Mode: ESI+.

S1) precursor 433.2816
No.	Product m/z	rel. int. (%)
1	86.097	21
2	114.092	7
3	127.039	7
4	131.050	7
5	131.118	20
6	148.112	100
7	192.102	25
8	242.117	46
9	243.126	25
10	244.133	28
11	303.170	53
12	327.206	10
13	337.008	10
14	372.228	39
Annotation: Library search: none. No formula scored well. Small ions: 148.112 C10H14N+, 131.118 C6H15N2O+, 127.039 C6H7O3+, 114.092 C6H12NO+, 86.097 C5H12N+. Possible markers: 86.097 (leucine or isoleucine immonium). Observed at 5.2 min.

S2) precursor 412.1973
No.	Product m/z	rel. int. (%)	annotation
1	131.049	48	C9H7O+
2	137.060	11	C8H9O2+
3	163.075	100	C10H11O2+
4	167.071	14	C9H11O3+
5	197.080	8	C10H13O4+
6	271.096	24
7	273.113	17
8	289.107	50
9	291.123	8	C16H19O5+
10	317.101	19	C17H17O6+
11	335.110	12
12	336.988	14
13	337.027	7
14	349.128	91	C18H21O7+
Annotation: Tentative composition C20H30NO8+. Another ion of the same compound would help confirm this. Estimated probability 0.67. Observed at 5.1 min.

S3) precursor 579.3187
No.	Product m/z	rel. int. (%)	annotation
1	69.939	5
2	77.022	7
3	127.039	8	C6H7O3+
4	147.910	6
5	148.112	100	C10H14N+
6	161.176	7	C7H21N4+
7	211.069	6
8	289.307	8
9	314.051	8
10	325.192	10	C20H25N2O2+
11	328.899	6
12	337.005	14
13	337.043	11
14	579.317	22	C32H43N4O6+ precursor
Annotation: Tentative composition C32H43N4O6+. Another ion of the same compound would help confirm this. Estimated probability 0.87. Observed at 5.2 min.

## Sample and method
Sample origin: Encephalartos altensteinii
Instrument: Orbitrap Fusion
Sample: setting: botanical garden, adult live plants; material: stem
Project: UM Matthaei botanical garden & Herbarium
Keywords: Plant peptides
Repository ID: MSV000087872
